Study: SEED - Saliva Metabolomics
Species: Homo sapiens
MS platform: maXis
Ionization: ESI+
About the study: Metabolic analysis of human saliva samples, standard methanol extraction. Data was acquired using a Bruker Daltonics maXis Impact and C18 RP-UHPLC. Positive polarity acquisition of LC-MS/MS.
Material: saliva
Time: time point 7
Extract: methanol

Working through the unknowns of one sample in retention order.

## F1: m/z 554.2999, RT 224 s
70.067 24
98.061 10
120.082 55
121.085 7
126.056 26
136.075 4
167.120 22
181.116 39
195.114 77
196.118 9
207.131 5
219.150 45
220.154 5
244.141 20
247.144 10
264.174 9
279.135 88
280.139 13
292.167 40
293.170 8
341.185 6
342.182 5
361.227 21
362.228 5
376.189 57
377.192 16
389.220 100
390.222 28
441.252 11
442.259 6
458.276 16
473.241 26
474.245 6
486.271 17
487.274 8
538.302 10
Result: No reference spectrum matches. No formula scored well. Small ions: 167.120 C9H15N2O+, 120.082 C8H10N+, 70.067 C4H8N+. Possible markers: 120.082 (phenylalanine immonium), 70.067 (proline immonium).

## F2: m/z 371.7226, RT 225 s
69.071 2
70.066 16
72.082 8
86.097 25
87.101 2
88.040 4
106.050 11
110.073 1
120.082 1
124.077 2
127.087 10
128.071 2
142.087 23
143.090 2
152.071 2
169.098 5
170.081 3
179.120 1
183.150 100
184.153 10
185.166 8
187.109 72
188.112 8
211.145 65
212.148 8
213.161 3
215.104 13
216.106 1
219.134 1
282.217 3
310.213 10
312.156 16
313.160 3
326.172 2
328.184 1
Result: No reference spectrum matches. No formula scored well. Small ions: 86.097 C5H12N+, 72.082 C4H10N+, 70.066 C4H8N+. Possible markers: 86.097 (leucine or isoleucine immonium), 70.066 (proline immonium).

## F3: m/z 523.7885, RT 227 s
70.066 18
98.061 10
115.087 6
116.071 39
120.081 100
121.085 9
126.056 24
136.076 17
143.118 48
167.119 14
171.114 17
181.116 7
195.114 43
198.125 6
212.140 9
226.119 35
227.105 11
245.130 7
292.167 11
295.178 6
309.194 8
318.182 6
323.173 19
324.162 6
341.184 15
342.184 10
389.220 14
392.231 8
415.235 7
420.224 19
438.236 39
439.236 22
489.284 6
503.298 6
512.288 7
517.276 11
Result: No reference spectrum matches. No formula scored well. Small ions: 120.081 C8H10N+, 116.071 C5H10NO2+, 115.087 C5H11N2O+, 70.066 C4H8N+. Possible markers: 120.081 (phenylalanine immonium), 70.066 (proline immonium).

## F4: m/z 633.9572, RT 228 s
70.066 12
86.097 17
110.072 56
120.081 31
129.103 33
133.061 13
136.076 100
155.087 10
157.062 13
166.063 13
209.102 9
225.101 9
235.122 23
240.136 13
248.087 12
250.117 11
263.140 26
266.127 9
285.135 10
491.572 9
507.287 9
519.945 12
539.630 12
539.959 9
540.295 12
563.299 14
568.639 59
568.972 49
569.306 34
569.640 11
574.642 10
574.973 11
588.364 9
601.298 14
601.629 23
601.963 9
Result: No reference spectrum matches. No formula scored well. Small ions: 86.097 C5H12N+, 70.066 C4H8N+. Possible markers: 86.097 (leucine or isoleucine immonium).

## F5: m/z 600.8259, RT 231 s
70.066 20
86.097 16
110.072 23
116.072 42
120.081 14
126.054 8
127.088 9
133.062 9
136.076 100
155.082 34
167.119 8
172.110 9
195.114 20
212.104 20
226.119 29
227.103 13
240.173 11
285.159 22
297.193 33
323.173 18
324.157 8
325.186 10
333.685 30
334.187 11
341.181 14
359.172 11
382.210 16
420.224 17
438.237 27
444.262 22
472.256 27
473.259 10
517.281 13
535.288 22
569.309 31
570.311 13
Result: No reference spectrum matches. No formula scored well. Small ions: 127.088 C6H11N2O+, 120.081 C8H10N+, 116.072 C5H10NO2+, 86.097 C5H12N+, 70.066 C4H8N+. Possible markers: 86.097 (leucine or isoleucine immonium), 70.066 (proline immonium).

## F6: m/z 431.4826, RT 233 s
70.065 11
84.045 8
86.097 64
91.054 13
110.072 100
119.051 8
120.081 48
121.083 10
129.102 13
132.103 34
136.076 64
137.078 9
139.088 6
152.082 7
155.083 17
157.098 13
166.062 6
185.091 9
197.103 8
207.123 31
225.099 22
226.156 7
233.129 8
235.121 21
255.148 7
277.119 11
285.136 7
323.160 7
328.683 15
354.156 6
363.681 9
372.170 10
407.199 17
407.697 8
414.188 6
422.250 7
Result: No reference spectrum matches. No formula scored well. Small ions: 139.088 C7H11N2O+, 132.103 C6H14NO2+, 120.081 C8H10N+, 86.097 C5H12N+, 84.045 C4H6NO+, 70.065 C4H8N+. Possible markers: 120.081 (phenylalanine immonium), 86.097 (leucine or isoleucine immonium).

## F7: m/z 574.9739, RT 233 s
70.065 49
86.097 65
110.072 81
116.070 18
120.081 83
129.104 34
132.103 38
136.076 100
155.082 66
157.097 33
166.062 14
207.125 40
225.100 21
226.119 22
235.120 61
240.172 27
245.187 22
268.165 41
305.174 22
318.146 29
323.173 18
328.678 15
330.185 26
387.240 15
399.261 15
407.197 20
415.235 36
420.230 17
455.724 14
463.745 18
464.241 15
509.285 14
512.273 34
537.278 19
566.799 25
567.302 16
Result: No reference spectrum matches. No formula scored well. Small ions: 129.104 C6H13N2O+, 120.081 C8H10N+, 116.070 C5H10NO2+, 86.097 C5H12N+, 70.065 C4H8N+. Possible markers: 120.081 (phenylalanine immonium), 86.097 (leucine or isoleucine immonium), 70.065 (proline immonium).

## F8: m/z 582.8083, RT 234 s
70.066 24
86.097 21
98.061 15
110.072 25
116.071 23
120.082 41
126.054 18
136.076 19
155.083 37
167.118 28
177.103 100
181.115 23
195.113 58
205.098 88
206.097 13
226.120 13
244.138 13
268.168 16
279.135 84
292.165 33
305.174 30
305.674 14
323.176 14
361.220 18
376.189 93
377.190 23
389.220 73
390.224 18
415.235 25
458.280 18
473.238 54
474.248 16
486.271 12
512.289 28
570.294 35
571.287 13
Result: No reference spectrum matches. No formula scored well. Small ions: 120.082 C8H10N+, 116.071 C5H10NO2+, 86.097 C5H12N+, 70.066 C4H8N+. Possible markers: 120.082 (phenylalanine immonium), 86.097 (leucine or isoleucine immonium), 70.066 (proline immonium).

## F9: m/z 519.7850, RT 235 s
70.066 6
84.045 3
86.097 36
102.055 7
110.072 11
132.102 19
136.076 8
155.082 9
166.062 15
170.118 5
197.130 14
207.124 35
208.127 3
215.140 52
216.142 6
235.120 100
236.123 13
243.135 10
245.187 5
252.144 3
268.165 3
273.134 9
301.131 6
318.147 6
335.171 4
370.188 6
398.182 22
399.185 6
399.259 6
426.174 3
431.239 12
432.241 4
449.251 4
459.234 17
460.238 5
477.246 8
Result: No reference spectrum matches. No formula scored well. Small ions: 102.055 C4H8NO2+, 86.097 C5H12N+, 70.066 C4H8N+. Possible markers: 86.097 (leucine or isoleucine immonium).

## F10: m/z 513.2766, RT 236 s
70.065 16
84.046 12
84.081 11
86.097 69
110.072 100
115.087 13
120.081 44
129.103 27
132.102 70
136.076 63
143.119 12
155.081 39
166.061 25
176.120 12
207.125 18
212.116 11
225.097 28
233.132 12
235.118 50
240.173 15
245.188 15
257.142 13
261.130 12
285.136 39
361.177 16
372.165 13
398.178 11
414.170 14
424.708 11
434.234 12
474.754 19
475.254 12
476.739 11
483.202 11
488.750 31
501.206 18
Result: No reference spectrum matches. No formula scored well. Small ions: 115.087 C5H11N2O+, 86.097 C5H12N+, 84.081 C5H10N+, 84.046 C4H6NO+, 70.065 C4H8N+. Possible markers: 86.097 (leucine or isoleucine immonium), 70.065 (proline immonium).

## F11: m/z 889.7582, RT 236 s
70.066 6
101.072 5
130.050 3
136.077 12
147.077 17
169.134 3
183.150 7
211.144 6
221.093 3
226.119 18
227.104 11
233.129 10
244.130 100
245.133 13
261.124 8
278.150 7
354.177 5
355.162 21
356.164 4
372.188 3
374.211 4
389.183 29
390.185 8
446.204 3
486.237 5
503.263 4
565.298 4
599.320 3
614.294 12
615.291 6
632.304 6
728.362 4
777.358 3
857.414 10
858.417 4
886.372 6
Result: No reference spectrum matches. No formula scored well. Small ions: 101.072 C4H9N2O+, 70.066 C4H8N+.

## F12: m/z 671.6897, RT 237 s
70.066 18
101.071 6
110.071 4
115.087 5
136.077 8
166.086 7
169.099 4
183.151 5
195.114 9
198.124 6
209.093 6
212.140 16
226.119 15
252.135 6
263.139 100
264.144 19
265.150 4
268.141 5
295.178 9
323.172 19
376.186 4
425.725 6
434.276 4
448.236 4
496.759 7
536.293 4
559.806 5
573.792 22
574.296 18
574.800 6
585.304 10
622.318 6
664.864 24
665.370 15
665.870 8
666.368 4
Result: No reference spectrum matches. No formula scored well. Small ions: 101.071 C4H9N2O+, 70.066 C4H8N+. Possible markers: 70.066 (proline immonium).

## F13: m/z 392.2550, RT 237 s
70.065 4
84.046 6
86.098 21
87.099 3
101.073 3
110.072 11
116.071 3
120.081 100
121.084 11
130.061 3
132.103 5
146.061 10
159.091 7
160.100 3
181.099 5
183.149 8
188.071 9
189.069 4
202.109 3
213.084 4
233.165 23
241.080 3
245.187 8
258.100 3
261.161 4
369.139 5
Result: Tentatively Phe-Ile-Leu, CCC(C)C(NC(=O)C(N)Cc1ccccc1)C(=O)NC(CC(C)C)C(=O)O or a related isomer (C21H33N3O4, [M+H]+). Likely class: Polypeptides. Estimated probability 0.52.
Assigned peaks: 84.046 C4H6NO+ | 86.098 C5H12N+ | 110.072 C5H8N3+ | 120.081 C8H10N+ | 132.103 C6H14NO2+ | 146.061 C9H8NO+ | 159.091 C10H11N2+ | 181.099 C9H13N2O2+ | 183.149 C10H19N2O+ | 188.071 C11H10NO2+ | 189.069 C15H9+ | 233.165 C14H21N2O+ | 245.187 C12H25N2O3+ | 261.161 C15H21N2O2+

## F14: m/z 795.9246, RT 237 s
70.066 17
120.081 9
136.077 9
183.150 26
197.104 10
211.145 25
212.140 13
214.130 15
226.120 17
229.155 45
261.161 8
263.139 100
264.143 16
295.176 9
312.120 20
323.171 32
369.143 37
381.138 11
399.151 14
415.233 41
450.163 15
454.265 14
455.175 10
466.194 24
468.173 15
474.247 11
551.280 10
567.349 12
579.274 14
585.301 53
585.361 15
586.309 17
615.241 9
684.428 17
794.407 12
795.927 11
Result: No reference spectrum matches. No formula scored well. Small ions: 120.081 C8H10N+, 70.066 C4H8N+. Possible markers: 70.066 (proline immonium).

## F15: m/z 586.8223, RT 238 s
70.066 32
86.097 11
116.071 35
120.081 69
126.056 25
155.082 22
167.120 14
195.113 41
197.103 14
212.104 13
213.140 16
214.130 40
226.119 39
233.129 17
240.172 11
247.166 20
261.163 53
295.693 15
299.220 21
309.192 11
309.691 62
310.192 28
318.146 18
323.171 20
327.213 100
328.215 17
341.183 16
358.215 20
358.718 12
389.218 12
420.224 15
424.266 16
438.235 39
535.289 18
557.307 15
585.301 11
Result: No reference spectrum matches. No formula scored well. Small ions: 167.120 C9H15N2O+, 120.081 C8H10N+, 116.071 C5H10NO2+, 86.097 C5H12N+, 70.066 C4H8N+. Possible markers: 120.081 (phenylalanine immonium), 70.066 (proline immonium).

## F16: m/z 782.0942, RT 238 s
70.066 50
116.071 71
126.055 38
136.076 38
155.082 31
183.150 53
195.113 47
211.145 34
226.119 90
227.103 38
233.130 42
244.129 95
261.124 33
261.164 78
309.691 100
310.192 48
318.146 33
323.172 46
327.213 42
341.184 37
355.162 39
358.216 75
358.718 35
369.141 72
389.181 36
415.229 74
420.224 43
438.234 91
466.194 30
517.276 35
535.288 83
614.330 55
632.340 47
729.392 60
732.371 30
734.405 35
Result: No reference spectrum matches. No formula scored well. Small ions: 116.071 C5H10NO2+, 70.066 C4H8N+. Possible markers: 70.066 (proline immonium).
